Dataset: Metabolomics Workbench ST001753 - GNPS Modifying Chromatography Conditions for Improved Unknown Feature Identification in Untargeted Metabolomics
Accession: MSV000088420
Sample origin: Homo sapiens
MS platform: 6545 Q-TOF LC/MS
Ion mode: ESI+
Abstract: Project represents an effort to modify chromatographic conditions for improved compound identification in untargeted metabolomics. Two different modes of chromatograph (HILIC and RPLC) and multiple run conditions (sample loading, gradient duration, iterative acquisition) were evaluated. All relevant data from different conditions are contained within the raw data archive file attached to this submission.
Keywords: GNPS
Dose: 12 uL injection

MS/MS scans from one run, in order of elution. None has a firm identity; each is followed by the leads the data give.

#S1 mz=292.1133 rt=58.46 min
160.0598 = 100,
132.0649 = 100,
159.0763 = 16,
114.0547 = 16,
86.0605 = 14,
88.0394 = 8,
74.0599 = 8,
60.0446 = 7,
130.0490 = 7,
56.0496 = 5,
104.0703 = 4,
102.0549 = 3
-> Assigned ions: 160.0598 C6H10NO4+, 132.0649 C5H10NO3+. [M+H]+ of C10H17N3O7; best candidate, uncertain: NC(=O)CN(CCN(CC(=O)O)CC(=O)O)CC(=O)O. Likely class: Carboxylic acids and derivatives. Confidence 0.69.
Structure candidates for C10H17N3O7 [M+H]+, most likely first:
  NC(=O)CN(CCN(CC(=O)O)CC(=O)O)CC(=O)O 0.69
  other 0.31

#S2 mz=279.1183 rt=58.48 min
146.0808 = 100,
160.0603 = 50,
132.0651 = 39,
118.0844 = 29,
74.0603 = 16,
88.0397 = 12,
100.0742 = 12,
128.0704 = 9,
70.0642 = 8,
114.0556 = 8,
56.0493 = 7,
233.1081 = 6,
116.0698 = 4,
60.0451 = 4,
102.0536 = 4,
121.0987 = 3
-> Assigned ions: 160.0603 C6H10NO4+, 146.0808 C6H12NO3+. [M+H]+ of C10H18N2O7, probably Hydroxyethylethylenediaminetriacetic acid, O=C(O)CN(CCO)CCN(CC(=O)O)CC(=O)O. Likely class: Carboxylic acids and derivatives. Confidence 0.80.
Structure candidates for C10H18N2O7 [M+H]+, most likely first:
  Hydroxyethylethylenediaminetriacetic acid, O=C(O)CN(CCO)CCN(CC(=O)O)CC(=O)O 0.80
  other 0.20

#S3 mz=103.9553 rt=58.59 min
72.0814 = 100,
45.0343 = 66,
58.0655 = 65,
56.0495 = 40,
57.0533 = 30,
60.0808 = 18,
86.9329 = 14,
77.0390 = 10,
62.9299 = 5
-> No formula scored well. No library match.

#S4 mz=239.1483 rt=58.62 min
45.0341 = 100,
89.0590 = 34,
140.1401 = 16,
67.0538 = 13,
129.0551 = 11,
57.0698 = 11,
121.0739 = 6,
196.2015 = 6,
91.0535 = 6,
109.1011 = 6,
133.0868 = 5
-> Fragment formulas: 89.0590 C4H9O2+, 45.0341 C2H5O+. [M+H]+ of C10H22O6; a weak lead is pentaethylene glycol, OCCOCCOCCOCCOCCO or something close to it. Likely class: Organooxygen compounds. Confidence 0.59.
Structure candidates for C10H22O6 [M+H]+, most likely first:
  pentaethylene glycol, OCCOCCOCCOCCOCCO 0.21
  other 0.79

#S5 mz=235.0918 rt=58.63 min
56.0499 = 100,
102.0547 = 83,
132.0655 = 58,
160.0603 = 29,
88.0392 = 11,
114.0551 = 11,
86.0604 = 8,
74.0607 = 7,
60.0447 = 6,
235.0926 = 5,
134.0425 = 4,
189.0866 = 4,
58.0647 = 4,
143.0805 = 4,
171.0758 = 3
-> Mass differences fit C2H5NO2 to 160.0603. Main product ions: 102.0547 C4H8NO2+, 56.0499 C3H6N+. [M+H]+ of C8H14N2O6; best candidate, uncertain: Ethylenediaminetriacetic acid, O=C(O)CNCCN(CC(=O)O)CC(=O)O. Likely class: Carboxylic acids and derivatives. Confidence 0.70.
Structure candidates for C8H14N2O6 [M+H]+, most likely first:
  Ethylenediaminetriacetic acid, O=C(O)CNCCN(CC(=O)O)CC(=O)O 0.70
  other 0.30

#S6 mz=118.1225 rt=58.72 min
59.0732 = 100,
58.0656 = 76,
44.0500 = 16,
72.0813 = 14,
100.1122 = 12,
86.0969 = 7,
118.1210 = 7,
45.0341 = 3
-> Mass differences fit H2O to 100.1122, C2H6O to 72.0813. Peaks explained: 72.0813 C4H10N+, 58.0656 C3H8N+, 44.0500 C2H6N+. [M+H]+ of C6H15NO, probably N,N-Diethylethanolamine, CCN(CC)CCO. Likely class: Organonitrogen compounds. Confidence 0.80.
Structure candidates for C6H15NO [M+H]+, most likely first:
  N,N-Diethylethanolamine, CCN(CC)CCO 0.80
  other 0.20

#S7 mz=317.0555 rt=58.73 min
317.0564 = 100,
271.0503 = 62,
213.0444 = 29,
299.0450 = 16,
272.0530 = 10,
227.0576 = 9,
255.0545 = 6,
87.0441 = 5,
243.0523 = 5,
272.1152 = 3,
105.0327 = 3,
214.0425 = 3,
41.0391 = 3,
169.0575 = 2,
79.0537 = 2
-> Mass differences fit H2O to 299.0450, CH2O2 to 271.0503. Small ions: 87.0441 C4H7O2+. Candidate ion formulas, none certain: C10H13N4O6S+ (score 0.15, explains 81%). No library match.

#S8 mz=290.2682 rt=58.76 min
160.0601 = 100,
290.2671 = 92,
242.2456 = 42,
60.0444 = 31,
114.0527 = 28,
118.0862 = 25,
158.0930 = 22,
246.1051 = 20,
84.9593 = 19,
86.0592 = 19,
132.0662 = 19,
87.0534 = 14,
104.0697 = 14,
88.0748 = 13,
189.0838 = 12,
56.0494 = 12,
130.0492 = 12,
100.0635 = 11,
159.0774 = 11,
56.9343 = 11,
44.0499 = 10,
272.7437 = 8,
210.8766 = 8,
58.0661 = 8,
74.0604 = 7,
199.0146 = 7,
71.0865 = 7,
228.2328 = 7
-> Best ion formula, uncertain: C16H36NO3+. This scan alone may not settle the call.
